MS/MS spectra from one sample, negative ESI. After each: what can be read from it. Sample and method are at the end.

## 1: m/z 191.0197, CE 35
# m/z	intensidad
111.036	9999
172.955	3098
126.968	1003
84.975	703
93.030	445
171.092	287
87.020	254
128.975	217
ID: Tentative composition C6H7O7-. A better scan would help confirm this. Much of the strong signal is not assigned to this ion. The spectrum may be mixed. Retention time: 1022 s.

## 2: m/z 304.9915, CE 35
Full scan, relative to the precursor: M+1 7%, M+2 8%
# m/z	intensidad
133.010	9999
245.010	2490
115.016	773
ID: Reads as inorganic or metal-containing ion. A better scan would help confirm this. Retention time: 1027 s.

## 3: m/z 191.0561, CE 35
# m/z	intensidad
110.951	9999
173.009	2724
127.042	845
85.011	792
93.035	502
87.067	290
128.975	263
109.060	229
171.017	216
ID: Tentative composition C7H11O6-. Much of the strong signal is not assigned to this ion. The spectrum may be mixed. Retention time: 1027 s.

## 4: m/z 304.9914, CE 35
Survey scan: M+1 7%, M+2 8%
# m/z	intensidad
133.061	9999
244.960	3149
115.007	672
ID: Reads as inorganic or metal-containing ion. A better scan would help confirm this. Retention time: 1030 s.

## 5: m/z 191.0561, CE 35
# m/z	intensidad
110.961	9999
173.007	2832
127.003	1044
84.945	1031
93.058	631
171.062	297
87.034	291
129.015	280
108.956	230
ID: Tentative composition C7H11O6-. A better scan would help confirm this. Much of the strong signal is not assigned to this ion. The spectrum may be mixed. Retention time: 1033 s.

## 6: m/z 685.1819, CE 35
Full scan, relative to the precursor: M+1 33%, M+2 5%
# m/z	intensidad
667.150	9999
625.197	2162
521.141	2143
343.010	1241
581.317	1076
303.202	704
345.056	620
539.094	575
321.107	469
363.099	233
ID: Candidate ion formulas, none certain: C39H29N2O10-, score 0.19. Retention time: 1037 s.

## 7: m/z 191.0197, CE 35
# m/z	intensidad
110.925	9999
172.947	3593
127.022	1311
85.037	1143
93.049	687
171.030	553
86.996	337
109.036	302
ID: Tentative composition C6H7O7-. A better scan would help confirm this. Much of the strong signal is not assigned to this ion. The spectrum may be mixed. Retention time: 1046 s.

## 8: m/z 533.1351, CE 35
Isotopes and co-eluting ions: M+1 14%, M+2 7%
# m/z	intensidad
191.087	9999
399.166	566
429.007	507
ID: Candidate ion formulas, none certain: C23H25N4O9S-, score 0.12. Retention time: 1047 s.

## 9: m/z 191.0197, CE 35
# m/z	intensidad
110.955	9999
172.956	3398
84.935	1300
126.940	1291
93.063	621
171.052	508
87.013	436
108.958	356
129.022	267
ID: Tentative composition C6H7O7-. Much of the strong signal is not assigned to this ion. The spectrum may be mixed. Retention time: 1048 s.

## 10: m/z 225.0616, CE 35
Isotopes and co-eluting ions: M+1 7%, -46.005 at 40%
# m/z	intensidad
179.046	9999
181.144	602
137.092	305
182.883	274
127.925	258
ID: Tentative composition C7H13O8-. Much of the strong signal is not assigned to this ion. Retention time: 1049 s.

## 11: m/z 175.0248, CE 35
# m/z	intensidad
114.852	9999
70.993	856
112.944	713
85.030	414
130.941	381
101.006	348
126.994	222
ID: Tentative composition C6H7O6-. A better scan would help confirm this. Much of the strong signal is not assigned to this ion. Retention time: 1050 s.

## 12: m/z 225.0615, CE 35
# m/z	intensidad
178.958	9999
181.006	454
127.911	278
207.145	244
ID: Tentative composition C7H13O8-. Much of the strong signal is not assigned to this ion. The spectrum may be mixed. Retention time: 1052 s.

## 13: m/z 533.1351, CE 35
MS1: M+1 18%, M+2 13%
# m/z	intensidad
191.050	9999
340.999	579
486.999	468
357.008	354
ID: Candidate ion formulas, none certain: C23H25N4O9S-, score 0.15. Retention time: 1052 s.

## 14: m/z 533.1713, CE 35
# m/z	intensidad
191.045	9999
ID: Candidate ion formulas, none certain: C30H27F2N2O3S-, score 0.42. The spectrum may be mixed. Retention time: 1053 s.

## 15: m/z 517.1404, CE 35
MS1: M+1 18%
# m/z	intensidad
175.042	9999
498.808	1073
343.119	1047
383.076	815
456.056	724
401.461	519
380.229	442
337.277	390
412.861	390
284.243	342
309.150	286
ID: Candidate ion formulas, none certain: C31H21N2O6-, score 0.22. Retention time: 1055 s.

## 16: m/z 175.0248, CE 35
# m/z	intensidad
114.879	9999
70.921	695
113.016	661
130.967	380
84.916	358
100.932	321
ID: Tentative composition C6H7O6-. A better scan would help confirm this. Much of the strong signal is not assigned to this ion. Retention time: 1056 s.

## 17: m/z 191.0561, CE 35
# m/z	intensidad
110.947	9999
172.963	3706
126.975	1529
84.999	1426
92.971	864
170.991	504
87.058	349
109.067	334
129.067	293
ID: Tentative composition C7H11O6-. Much of the strong signal is not assigned to this ion. The spectrum may be mixed. Retention time: 1058 s.

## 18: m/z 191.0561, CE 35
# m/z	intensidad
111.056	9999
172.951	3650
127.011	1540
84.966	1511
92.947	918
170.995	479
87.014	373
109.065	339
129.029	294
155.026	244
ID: Tentative composition C7H11O6-. A better scan would help confirm this. Much of the strong signal is not assigned to this ion. The spectrum may be mixed. Retention time: 1062 s.

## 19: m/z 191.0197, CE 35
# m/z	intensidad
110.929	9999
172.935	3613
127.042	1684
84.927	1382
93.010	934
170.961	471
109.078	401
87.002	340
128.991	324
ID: Tentative composition C6H7O7-. A better scan would help confirm this. Much of the strong signal is not assigned to this ion. The spectrum may be mixed. Retention time: 1072 s.

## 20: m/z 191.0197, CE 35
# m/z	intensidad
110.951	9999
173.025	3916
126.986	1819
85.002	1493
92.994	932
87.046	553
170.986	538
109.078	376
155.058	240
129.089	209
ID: Tentative composition C6H7O7-. A better scan would help confirm this. Much of the strong signal is not assigned to this ion. The spectrum may be mixed. Retention time: 1074 s.

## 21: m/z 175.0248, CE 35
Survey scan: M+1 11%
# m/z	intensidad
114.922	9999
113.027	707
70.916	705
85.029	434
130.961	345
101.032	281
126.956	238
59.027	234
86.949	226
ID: Tentative composition C6H7O6-. A better scan would help confirm this. Much of the strong signal is not assigned to this ion. Retention time: 1080 s.

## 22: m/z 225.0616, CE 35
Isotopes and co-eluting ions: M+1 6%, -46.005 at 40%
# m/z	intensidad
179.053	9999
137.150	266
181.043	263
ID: The ion is C7H13O8-. Retention time: 1081 s.

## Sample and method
Listed for the study as a whole: Petroselinum crispum, blank sample
MS platform: LTQ-FT (Thermo Fisher Scientific)
This injection: cultivar: Paramount; treatment: greenhouse grown, 34S labeled; organism: Petroselinum crispum
Data set: LC-MS analysis of parsley
Accession: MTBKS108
